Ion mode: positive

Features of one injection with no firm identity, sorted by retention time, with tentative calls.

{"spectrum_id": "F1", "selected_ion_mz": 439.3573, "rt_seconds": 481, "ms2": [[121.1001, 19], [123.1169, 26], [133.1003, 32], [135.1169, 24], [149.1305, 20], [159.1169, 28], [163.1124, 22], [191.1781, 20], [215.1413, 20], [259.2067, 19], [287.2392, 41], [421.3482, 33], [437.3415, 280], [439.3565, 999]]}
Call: Ion formula C30H47O2+; adduct and structure open.

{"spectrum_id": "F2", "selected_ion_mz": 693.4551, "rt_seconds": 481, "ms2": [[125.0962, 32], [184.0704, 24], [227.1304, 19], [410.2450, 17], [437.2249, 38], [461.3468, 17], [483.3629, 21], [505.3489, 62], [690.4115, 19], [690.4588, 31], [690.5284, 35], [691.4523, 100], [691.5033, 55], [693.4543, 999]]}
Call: Ion formula C37H66NaO10+; adduct and structure open. A better scan would help confirm this.

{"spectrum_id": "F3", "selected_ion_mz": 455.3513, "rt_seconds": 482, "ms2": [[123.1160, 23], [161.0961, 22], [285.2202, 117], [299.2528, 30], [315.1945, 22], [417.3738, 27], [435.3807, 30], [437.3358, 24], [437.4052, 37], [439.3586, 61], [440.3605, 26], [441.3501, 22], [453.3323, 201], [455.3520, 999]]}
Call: Ion formula probably C30H47O3+.

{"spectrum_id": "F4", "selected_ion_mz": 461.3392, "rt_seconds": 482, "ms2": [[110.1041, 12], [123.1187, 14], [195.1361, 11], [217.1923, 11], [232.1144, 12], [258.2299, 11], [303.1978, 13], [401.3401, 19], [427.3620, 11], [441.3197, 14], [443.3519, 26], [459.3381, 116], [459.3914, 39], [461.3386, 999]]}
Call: Ion formula C30H46NaO2+; adduct and structure open. Another ion of the same compound would help confirm this.

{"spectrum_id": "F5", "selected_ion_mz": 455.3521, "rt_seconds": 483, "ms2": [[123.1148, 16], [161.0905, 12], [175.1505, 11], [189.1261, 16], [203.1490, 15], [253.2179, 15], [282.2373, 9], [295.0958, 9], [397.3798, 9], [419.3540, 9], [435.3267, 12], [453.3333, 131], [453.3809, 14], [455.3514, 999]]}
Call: Ion formula C30H47O3+; adduct and structure open.

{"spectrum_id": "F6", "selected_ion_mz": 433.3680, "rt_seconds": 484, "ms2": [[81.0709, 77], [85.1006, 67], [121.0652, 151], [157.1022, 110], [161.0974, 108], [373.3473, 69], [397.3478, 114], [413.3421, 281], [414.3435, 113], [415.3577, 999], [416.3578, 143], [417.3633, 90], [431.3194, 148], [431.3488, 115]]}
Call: Ion C28H49O3+, likely [M+H]+ of C28H48O3; structure open.
Peak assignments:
- 85.1006 C6H13+
- 121.0652 C8H9O+
- 373.3473 C26H45O+
- 415.3577 C28H47O2+

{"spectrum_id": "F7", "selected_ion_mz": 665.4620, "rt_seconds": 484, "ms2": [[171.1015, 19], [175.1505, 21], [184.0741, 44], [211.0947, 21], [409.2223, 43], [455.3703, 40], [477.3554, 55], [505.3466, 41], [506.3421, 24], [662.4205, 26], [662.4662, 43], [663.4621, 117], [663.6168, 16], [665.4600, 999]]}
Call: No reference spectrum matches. No confident formula. Fragments with one fitting formula: 171.1015 C9H15O3+.

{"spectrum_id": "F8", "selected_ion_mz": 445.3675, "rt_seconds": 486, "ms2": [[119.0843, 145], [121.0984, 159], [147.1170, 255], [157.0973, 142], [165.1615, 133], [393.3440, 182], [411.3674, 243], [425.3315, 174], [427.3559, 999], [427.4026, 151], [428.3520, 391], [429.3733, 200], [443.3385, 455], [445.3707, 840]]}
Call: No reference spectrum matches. No confident formula. Losses from the precursor: H2O to 427.3559. Fragments with one fitting formula: 157.0973 C7H13N2O2+, 147.1170 C11H15+.
